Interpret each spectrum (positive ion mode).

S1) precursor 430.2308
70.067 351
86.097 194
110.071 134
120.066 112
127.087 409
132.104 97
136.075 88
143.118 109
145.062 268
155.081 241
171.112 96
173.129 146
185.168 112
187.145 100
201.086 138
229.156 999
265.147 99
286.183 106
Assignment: Low-mass fragments fit 120.066 C4H10NO3+, 110.071 C5H8N3+, 86.097 C5H12N+. tR 1.8 min.

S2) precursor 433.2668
74.060 150 (C3H8NO+)
86.097 805 (C5H12N+)
118.089 218
130.088 343
142.123 295 (C8H16NO+)
157.098 221 (C7H13N2O2+)
159.077 129 (C6H11N2O3+)
173.128 361 (C8H17N2O2+)
175.107 324
185.092 369
187.144 405 (C9H19N2O2+)
197.129 504 (C10H17N2O2+)
201.123 322 (C9H17N2O3+)
203.104 362 (C8H15N2O4+)
215.138 272
219.134 999 (C9H19N2O4+)
239.071 134
284.159 596
Assignment: Tentative composition C19H37N4O7+. (p = 0.79). tR 2.0 min.

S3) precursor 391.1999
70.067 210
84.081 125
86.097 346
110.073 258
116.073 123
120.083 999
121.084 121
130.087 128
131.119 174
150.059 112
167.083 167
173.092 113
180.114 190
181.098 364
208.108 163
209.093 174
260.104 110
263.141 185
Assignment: Low-mass fragments fit 131.119 C6H15N2O+, 130.087 C6H12NO2+, 86.097 C5H12N+, 84.081 C5H10N+. tR 2.4 min.

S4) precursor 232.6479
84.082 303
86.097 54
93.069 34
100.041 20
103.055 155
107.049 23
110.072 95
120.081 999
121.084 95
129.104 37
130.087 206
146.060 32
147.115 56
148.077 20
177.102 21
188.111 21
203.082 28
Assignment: No annotation. tR 2.5 min.

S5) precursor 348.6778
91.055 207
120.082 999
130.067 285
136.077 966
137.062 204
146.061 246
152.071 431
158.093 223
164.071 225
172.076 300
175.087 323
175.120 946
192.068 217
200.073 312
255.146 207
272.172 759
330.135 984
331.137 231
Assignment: Low-mass fragments fit 136.077 C8H10NO+, 120.082 C8H10N+, 91.055 C7H7+. tR 2.6 min.

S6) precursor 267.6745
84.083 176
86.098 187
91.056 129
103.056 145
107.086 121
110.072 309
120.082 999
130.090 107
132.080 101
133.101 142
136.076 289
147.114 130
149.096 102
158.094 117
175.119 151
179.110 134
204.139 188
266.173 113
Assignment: Unassigned. tR 2.6 min.

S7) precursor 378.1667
70.066 434 (C4H8N+)
86.098 354
110.071 299 (C5H8N3+)
120.082 999 (C8H10N+)
125.071 247 (C6H9N2O+)
129.066 143 (C5H9N2O2+)
129.104 138 (C6H13N2O+)
130.089 133
136.077 285 (C8H10NO+)
147.113 158 (C6H15N2O2+)
166.088 127 (C9H12NO2+)
167.079 116
185.094 419 (C8H13N2O3+ (loss of C10H11NO3))
201.124 126 (C9H17N2O3+ (loss of C9H7NO3))
223.109 158 (C11H15N2O3+ (loss of C7H9NO3))
227.118 156 (C14H15N2O+ (loss of C4H9NO5))
263.140 439 (C14H19N2O3+ (loss of C4H5NO3))
301.118 115
Assignment: Tentative composition C18H24N3O6+. (p = 0.82). tR 2.6 min.
Ranked candidates for C18H23N3O6 [M+H]+: Pro-Asp-Phe, O=C(O)CC(NC(=O)C1CCCN1)C(=O)NC(Cc1ccccc1)C(=O)O 15%; Asp-Pro-Phe, NC(CC(=O)O)C(=O)N1CCCC1C(=O)NC(Cc1ccccc1)C(=O)O 6%; Asp-Phe-Pro, NC(CC(=O)O)C(=O)NC(Cc1ccccc1)C(=O)N1CCCC1C(=O)O 6%; none of these 73%

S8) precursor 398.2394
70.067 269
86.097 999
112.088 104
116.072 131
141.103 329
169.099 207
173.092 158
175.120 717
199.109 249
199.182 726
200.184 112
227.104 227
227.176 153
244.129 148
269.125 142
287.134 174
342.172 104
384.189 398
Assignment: Low-mass fragments fit 116.072 C5H10NO2+, 86.097 C5H12N+. tR 2.6 min.

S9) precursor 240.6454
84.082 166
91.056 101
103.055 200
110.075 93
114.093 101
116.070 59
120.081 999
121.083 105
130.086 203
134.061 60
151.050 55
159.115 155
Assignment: No confident match or formula. tR 1.5 min.

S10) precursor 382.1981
70.066 83 (C4H8N+)
86.098 125 (C5H12N+)
93.047 64
110.072 999 (C5H8N3+)
111.076 77
120.081 92 (C8H10N+)
129.103 97 (C6H13N2O+)
136.077 198 (C8H10NO+)
138.067 115 (C6H8N3O+)
159.091 73
165.057 67
178.135 409 (C10H16N3+)
182.082 168 (C9H12NO3+)
223.108 67 (C11H15N2O3+ (loss of C7H13NO3))
223.156 615 (C10H23O5+ (loss of C8H5N3O))
224.154 72
251.149 166 (C11H23O6+ (loss of C7H5N3))
269.115 83 (C12H17N2O5+ (loss of C6H11NO))
Assignment: Ion C18H28N3O6+, likely [M+H]+ of C18H27N3O6; structure open. Class: Polypeptides. This scan alone may not settle the call. (p = 0.90). tR 2.4 min.
Ranked candidates for C18H27N3O6 [M+H]+: Ser-Leu-Tyr, CC(C)CC(NC(=O)C(N)CO)C(=O)NC(Cc1ccc(O)cc1)C(=O)O 24%; Ser-Ile-Tyr, CCC(C)C(NC(=O)C(N)CO)C(=O)NC(Cc1ccc(O)cc1)C(=O)O 10%; none of these 66%

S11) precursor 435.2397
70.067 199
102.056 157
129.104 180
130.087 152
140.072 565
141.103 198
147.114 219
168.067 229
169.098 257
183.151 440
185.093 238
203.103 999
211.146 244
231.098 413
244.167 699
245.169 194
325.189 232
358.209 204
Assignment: Probably not a sample metabolite as such: magnesium adduct ion, MgC15H38N3O8Na+. (p = 0.59). tR 2.2 min.

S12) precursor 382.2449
70.067 64
93.047 68
110.073 999 (C5H8N3+)
136.075 96
138.062 56
147.113 53 (C6H15N2O2+)
171.149 172 (C9H19N2O+)
178.134 366 (C10H16N3+)
179.138 75
197.130 55 (C10H17N2O2+ (loss of C8H15N3O2))
223.156 487 (C11H19N4O+ (loss of C7H13NO3))
224.158 86
234.125 78 (C12H16N3O2+ (loss of C6H16N2O2))
243.110 52 (C9H15N4O4+ (loss of C9H17N))
244.166 50 (C11H22N3O3+ (loss of C7H10N2O))
251.152 120 (C12H19N4O2+ (loss of C6H13NO2))
295.192 56
382.248 72 (precursor)
Assignment: Tentatively CCC(C)C(NC(=O)C(NC(=O)C(N)Cc1cnc[nH]1)C(C)CC)C(=O)O or a related isomer (C18H31N5O4, [M+H]+). Class: Polypeptides. (p = 0.52). tR 2.0 min.
Ranked candidates for C18H31N5O4 [M+H]+: CC(C)CC(NC(=O)C(CC(C)C)NC(=O)C(N)Cc1cnc[nH]1)C(=O)O 16%; CCC(C)C(NC(=O)C(CC(C)C)NC(=O)C(N)Cc1cnc[nH]1)C(=O)O 8%; CCC(C)C(NC(=O)C(NC(=O)C(N)Cc1cnc[nH]1)C(C)CC)C(=O)O 8%; CCC(C)C(NC(=O)C(N)Cc1cnc[nH]1)C(=O)NC(CC(C)C)C(=O)O 6%; none of these 62%

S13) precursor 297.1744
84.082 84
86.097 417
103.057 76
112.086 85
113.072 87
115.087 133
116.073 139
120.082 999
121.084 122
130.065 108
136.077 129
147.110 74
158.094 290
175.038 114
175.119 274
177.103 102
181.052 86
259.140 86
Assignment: Low-mass fragments fit 136.077 C8H10NO+, 120.082 C8H10N+, 115.087 C5H11N2O+, 113.072 C5H9N2O+, 86.097 C5H12N+, 84.082 C5H10N+. tR 2.4 min.

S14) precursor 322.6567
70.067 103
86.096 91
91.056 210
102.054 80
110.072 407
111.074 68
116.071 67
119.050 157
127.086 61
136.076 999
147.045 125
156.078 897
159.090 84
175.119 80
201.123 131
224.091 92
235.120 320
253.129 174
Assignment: Low-mass fragments fit 116.071 C5H10NO2+, 91.056 C7H7+, 86.096 C5H12N+. tR 2.5 min.

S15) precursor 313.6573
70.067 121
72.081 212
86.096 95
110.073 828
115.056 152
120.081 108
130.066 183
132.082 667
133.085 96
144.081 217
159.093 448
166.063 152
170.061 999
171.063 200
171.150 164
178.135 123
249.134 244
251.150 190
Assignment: Low-mass fragments fit 86.096 C5H12N+, 72.081 C4H10N+. tR 1.9 min.

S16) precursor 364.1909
86.098 354 (C5H12N+)
101.072 111 (C4H9N2O+)
110.070 75
119.051 71 (C8H7O+)
120.081 219 (C8H10N+)
129.102 98 (C6H13N2O+)
136.077 246 (C8H10NO+)
137.061 127 (C8H9O2+)
142.124 96 (C8H16NO+)
143.119 112 (C7H15N2O+)
147.093 83 (C9H11N2+)
153.106 75
157.133 107
171.112 106
187.145 999 (C9H19N2O2+ (loss of C6H11NO3S))
201.123 125
217.118 83 (C9H17N2O4+ (loss of C6H13NOS))
248.164 80
Assignment: Tentative composition C15H30N3O5S+. (p = 0.61). tR 2.3 min.
Ranked candidates for C15H29N3O5S [M+H]+: Thr-Ile-Met, CCC(C)C(NC(=O)C(N)C(C)O)C(=O)NC(CCSC)C(=O)O 20%; Thr-Leu-Met, CSCCC(NC(=O)C(CC(C)C)NC(=O)C(N)C(C)O)C(=O)O 9%; Ile-Thr-Met, CCC(C)C(N)C(=O)NC(C(=O)NC(CCSC)C(=O)O)C(C)O 5%; Leu-Thr-Met, CSCCC(NC(=O)C(NC(=O)C(N)CC(C)C)C(C)O)C(=O)O 5%; none of these 61%

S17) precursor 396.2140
70.067 67
86.098 239
87.101 34
101.072 58 (C4H9N2O+)
110.072 65 (C5H8N3+)
120.081 126 (C8H10N+)
124.113 32
129.104 116 (C6H13N2O+)
130.088 33
136.075 97
142.123 170 (C8H16NO+)
143.118 79 (C7H15N2O+)
165.054 63
169.134 32
182.081 117 (C9H12NO3+)
187.144 999 (C9H19N2O2+)
188.148 115
215.140 183 (C10H19N2O3+ (loss of C9H11NO3))
Assignment: Ion C19H30N3O6+, likely [M+H]+ of C19H29N3O6; structure open. (p = 0.96). tR 2.4 min.
Ranked candidates for C19H29N3O6 [M+H]+: Thr-Leu-Tyr, CC(C)CC(NC(=O)C(N)C(C)O)C(=O)NC(Cc1ccc(O)cc1)C(=O)O 27%; Thr-Ile-Tyr, CCC(C)C(NC(=O)C(N)C(C)O)C(=O)NC(Cc1ccc(O)cc1)C(=O)O 11%; none of these 62%

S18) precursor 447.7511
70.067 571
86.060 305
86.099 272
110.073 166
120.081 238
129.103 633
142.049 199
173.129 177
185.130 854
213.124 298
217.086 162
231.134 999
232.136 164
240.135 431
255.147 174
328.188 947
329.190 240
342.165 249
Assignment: Low-mass fragments fit 120.081 C8H10N+, 86.060 C4H8NO+. tR 2.4 min.

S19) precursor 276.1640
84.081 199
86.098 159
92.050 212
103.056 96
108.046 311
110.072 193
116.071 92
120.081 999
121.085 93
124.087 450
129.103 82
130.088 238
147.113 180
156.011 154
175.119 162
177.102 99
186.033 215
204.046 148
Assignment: Low-mass fragments fit 147.113 C6H15N2O2+, 116.071 C5H10NO2+, 86.098 C5H12N+, 84.081 C5H10N+. tR 2.5 min.

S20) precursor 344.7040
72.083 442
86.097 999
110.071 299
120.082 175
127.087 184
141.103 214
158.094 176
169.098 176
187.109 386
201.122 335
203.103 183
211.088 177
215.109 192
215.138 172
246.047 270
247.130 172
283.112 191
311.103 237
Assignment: Low-mass fragments fit 120.082 C8H10N+, 110.071 C5H8N3+, 86.097 C5H12N+. tR 2.5 min.

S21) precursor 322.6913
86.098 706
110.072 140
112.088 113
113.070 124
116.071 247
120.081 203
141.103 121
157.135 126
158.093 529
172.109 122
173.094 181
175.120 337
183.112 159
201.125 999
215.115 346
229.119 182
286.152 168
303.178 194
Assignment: Low-mass fragments fit 120.081 C8H10N+, 116.071 C5H10NO2+, 110.072 C5H8N3+, 86.098 C5H12N+. tR 2.6 min.

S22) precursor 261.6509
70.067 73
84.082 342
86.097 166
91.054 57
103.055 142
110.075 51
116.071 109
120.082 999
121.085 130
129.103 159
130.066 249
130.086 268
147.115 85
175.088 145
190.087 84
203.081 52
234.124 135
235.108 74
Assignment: No annotation. tR 2.5 min.

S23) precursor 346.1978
72.082 860 (C4H10N+)
86.097 925 (C5H12N+)
88.040 224 (C3H6NO2+)
104.053 222
132.103 962 (C6H14NO2+)
134.083 287 (C5H12NO3+)
141.103 649 (C7H13N2O+)
142.086 224 (C7H12NO2+)
158.100 890
166.087 432 (C9H12NO2+ (loss of C6H16N2O4))
169.097 742
185.166 330 (C10H21N2O+ (loss of C5H7NO5))
187.108 994 (C8H15N2O3+ (loss of C7H13NO3))
201.124 999 (C9H17N2O3+ (loss of C6H11NO3))
203.122 662
212.093 411 (C10H14NO4+ (loss of C5H14N2O2))
215.104 297 (C9H15N2O4+ (loss of C6H13NO2))
247.129 526 (C10H19N2O5+ (loss of C5H9NO))
Assignment: Ion C15H28N3O6+, likely [M+H]+ of C15H27N3O6; structure open. (p = 0.97). tR 2.5 min.
Ranked candidates for C15H27N3O6 [M+H]+: Val-Asp-Leu, CC(C)CC(NC(=O)C(CC(=O)O)NC(=O)C(N)C(C)C)C(=O)O 11%; none of these 89%

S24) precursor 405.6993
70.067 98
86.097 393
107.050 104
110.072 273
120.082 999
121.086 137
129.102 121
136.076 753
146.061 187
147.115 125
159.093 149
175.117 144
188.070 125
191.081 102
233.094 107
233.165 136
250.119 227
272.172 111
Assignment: Low-mass fragments fit 120.082 C8H10N+, 110.072 C5H8N3+, 107.050 C7H7O+, 86.097 C5H12N+. tR 2.7 min.

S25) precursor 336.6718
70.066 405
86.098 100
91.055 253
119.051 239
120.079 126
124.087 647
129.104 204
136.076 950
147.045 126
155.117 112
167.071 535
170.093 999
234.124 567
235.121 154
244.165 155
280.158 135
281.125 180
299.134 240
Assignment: Low-mass fragments fit 91.055 C7H7+, 86.098 C5H12N+, 70.066 C4H8N+. tR 2.2 min.

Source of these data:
Organism: Mus musculus
Mass spectrometer: maXis
Study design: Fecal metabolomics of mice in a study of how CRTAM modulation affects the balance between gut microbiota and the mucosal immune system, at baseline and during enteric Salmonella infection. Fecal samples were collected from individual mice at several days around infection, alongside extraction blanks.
Material: feces
Health: unhealthy (Salmonella infected)
Treatment: Salmonella infection
Extract: 50% methanol
Sex: female
Method: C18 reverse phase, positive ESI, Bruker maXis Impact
Time: day 15
Project: SEED - Mouse Fecal Samples
MassIVE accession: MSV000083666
